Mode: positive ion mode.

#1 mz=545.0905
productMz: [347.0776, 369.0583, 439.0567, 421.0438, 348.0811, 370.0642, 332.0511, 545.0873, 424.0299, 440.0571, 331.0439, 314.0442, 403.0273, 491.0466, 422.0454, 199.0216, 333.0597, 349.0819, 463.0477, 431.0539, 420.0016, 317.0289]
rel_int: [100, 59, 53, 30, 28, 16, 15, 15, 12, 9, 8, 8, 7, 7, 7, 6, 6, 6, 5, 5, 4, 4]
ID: Best ion formula, uncertain: C23H22NaO14+. Another ion of the same compound would help confirm this. tR 253 s.
Fragment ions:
- 545.0873 = precursor
- 463.0477 = C18H16NaO13+ loss of C5H6O
- 439.0567 = C18H15O13+ loss of C5H7NaO
- 403.0273 = C16H12NaO11+ loss of C7H10O3
- 369.0583 = C17H14NaO8+ loss of C6H8O6
- 199.0216 = C6H8NaO6+

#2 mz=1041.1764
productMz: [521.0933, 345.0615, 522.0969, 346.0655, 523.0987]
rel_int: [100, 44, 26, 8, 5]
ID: Composition C46H41O28+; not identified further. Some main peaks are unassigned, so the spectrum may be mixed. tR 276 s.

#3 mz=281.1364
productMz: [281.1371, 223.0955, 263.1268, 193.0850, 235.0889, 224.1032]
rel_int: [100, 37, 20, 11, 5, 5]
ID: Best ion formula, uncertain: C13H22NaO5+. tR 286 s.
Fragment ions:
- 281.1371 = precursor
- 263.1268 = C13H20NaO4+ loss of H2O
- 223.0955 = C10H16NaO4+ loss of C3H6O
- 193.0850 = C9H14NaO3+ loss of C4H8O2

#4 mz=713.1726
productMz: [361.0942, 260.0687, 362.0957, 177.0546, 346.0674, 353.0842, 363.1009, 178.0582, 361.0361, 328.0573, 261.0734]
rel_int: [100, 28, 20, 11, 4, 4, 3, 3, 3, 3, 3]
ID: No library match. Ranked ion formulas (unconfirmed): C34H33O17+, score 0.34. tR 313 s.

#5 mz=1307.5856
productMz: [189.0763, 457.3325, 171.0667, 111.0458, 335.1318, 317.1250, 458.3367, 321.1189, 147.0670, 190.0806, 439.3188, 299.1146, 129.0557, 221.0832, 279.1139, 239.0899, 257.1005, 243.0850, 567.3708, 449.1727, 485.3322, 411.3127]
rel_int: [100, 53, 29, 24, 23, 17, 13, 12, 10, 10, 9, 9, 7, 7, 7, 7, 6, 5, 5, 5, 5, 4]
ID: [M+H]+ of C61H94O30; probably Herniariasaponin 7, CC(=O)OC1C(C)OC(OC(=O)C23CCC(C)(C)CC2C2=CCC4C5(C)CC(O)C(OC6OC(C(=O)O)C(O)C(O)C6O)C(C)(C(=O)O)C5CCC4(C)C2(C)CC3)C(OC2OC(C)C(O)C(OC3OC(CO)C(O)C(O)C3O)C2O)C1OC1OCC(O)(CO)C1O or a near isomer. tR 318 s.
Candidates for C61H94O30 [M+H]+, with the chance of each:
- Herniariasaponin 7, CC(=O)OC1C(C)OC(OC(=O)C23CCC(C)(C)CC2C2=CCC4C5(C)CC(O)C(OC6OC(C(=O)O)C(O)C(O)C6O)C(C)(C(=O)O)C5CCC4(C)C2(C)CC3)C(OC2OC(C)C(O)C(OC3OC(CO)C(O)C(O)C3O)C2O)C1OC1OCC(O)(CO)C1O: 0.47
- CC(=O)OC1C(C)OC(OC(=O)C23CCC(C)(C)CC2C2=CCC4C5(C)CC(O)C(OC6OC(C(=O)O)C(O)C(O)C6O)C(C)(C(=O)O)C5CCC4(C)C2(C)CC3)C(OC2OC(C)C(O)C(OC3OC(CO)C(O)C(O)C3O)C2O)C1OC1OC(CO)C(O)C1O: 0.08
- not listed: 0.45
Fragment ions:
- 457.3325 = C29H45O4+
- 449.1727 = C19H29O12+
- 411.3127 = C24H43O5+
- 335.1318 = C21H19O4+
- 321.1189 = C13H21O9+
- 317.1250 = C14H21O8+
- 299.1146 = C14H19O7+
- 221.0832 = C12H13O4+
- 189.0763 = C8H13O5+
- 171.0667 = C8H11O4+
- 147.0670 = C6H11O4+
- 129.0557 = C6H9O3+
- 111.0458 = C6H7O2+

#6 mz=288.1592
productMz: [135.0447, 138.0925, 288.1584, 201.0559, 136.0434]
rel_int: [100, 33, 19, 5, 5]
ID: [M+H]+ of C17H21NO3, probably Piperanine, O=C(C=CCCc1ccc2c(c1)OCO2)N1CCCCC1. tR 358 s.
Candidates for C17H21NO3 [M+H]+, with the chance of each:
- Piperanine, O=C(C=CCCc1ccc2c(c1)OCO2)N1CCCCC1: 0.84
- not listed: 0.16
Fragment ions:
- 288.1584 = precursor
- 201.0559 = C12H9O3+ loss of C5H13N
- 138.0925 = C8H12NO+ from *C=CC(=O)N1CCCCC1
- 135.0447 = C8H7O2+ methylenedioxybenzyl or methoxybenzoyl

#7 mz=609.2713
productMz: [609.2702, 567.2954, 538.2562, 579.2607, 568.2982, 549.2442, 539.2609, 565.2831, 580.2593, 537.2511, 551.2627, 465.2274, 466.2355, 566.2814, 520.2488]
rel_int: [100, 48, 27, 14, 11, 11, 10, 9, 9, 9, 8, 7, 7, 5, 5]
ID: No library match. No formula scored well. Mass differences fit CH2O to 579.2607, CO2 to 565.2831. tR 435 s.

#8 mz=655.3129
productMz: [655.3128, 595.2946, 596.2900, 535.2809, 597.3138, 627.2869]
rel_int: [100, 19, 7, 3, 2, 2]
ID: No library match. Ranked ion formulas (unconfirmed): C40H44N2NaO5+, score 0.23. Mass differences fit C2H4 to 627.2869, C2H4O2 to 595.2946. tR 444 s.

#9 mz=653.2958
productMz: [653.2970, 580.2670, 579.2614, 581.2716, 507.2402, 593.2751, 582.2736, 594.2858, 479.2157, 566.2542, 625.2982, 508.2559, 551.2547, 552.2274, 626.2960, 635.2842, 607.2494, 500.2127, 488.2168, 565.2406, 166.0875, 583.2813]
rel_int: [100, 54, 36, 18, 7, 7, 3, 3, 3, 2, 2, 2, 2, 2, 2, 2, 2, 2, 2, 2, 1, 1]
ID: Best ion formula, uncertain: C37H41N4O7+. This scan alone may not settle the call. tR 504 s.
Fragment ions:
- 653.2970 = precursor
- 593.2751 = C35H37N4O5+ loss of C2H4O2
- 580.2670 = C36H38NO6+ loss of CH3N3O
- 579.2614 = C34H35N4O5+ loss of C3H6O2
- 566.2542 = C35H36NO6+ loss of C2H5N3O

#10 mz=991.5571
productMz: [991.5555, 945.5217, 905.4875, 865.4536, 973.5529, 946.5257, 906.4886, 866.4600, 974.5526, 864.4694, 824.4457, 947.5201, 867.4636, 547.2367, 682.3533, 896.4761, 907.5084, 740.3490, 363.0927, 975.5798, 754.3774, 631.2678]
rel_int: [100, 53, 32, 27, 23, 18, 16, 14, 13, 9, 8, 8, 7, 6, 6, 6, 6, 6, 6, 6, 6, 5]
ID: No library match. No formula scored well. Mass differences fit H2O to 973.5529, C2H6O to 945.5217. tR 511 s.

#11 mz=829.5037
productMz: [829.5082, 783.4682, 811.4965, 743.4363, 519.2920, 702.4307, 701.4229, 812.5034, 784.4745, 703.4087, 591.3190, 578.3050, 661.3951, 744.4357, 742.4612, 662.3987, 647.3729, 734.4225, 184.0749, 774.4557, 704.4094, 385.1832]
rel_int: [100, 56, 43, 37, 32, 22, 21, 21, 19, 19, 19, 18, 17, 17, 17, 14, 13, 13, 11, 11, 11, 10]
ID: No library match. No formula scored well. Mass differences fit H2O to 811.4965, C2H6O to 783.4682. tR 545 s.

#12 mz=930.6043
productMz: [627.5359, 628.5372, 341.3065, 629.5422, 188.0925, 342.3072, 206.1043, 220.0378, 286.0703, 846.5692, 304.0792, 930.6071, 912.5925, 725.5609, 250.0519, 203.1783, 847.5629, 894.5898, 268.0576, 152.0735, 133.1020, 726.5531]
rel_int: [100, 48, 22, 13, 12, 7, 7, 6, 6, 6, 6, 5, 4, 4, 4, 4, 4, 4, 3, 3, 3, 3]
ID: Likely formula C49H88NO13P ([M+H]+, ion C49H89NO13P+). tR 556 s.
Candidates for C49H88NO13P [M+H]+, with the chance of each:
- CCCCCC=CCC=CCC=CCC=CCCCC(=O)OC(COC(=O)CCCCCCCCCCCCCCCCC)COP(=O)(O)OCCNCC1(O)OCC(O)C(O)C1O: 0.30
- not listed: 0.70
Fragment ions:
- 930.6071 = precursor
- 912.5925 = C49H87NO12P+ loss of H2O
- 341.3065 = C21H41O3+
- 250.0519 = C15H8NO3+
- 220.0378 = C7H11NO5P+
- 206.1043 = C8H16NO5+
- 188.0925 = C8H14NO4+

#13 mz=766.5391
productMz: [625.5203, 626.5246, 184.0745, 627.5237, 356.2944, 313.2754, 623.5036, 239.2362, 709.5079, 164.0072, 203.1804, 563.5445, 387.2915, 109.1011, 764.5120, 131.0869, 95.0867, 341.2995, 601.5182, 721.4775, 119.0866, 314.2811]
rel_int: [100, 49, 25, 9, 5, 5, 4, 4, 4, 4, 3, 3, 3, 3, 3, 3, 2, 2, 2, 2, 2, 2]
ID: Composition C43H77NO8P+; not identified further. tR 581 s.

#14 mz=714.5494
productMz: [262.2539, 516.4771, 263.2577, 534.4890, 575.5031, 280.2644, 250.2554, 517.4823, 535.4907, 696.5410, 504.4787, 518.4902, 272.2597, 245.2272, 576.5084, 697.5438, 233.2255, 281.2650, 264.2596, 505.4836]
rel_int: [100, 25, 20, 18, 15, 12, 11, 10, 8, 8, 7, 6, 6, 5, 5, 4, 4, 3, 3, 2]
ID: Tentatively the lipid HexCer 34:2;O3 (C40H75NO9, [M+H]+). tR 597 s.
Fragment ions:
- 696.5410 = C40H74NO8+ loss of H2O
- 575.5031 = C37H67O4+ loss of C3H9NO5
- 534.4890 = C34H64NO3+ loss of C6H12O6
- 516.4771 = C34H62NO2+ loss of C6H14O7
- 504.4787 = C33H62NO2+
- 280.2644 = C18H34NO+
- 272.2597 = C16H34NO2+
- 262.2539 = C18H32N+
- 250.2554 = C17H32N+
- 245.2272 = C18H29+

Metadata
Source given for the study: food metagenome
Mass spectrometer: maXis
Preparation in this study: Ethanol extraction; C18 reversed-phase UHPLC; Bruker maXis Impact QTOF, positive polarity, LC-MS and LC-MS/MS.
Sample metadata: setting: New York food; material: food; extract: ethanol; method: C18 RP-UHPLC, maXis Impact, positive mode
Project: UrbanizationGradient Foods
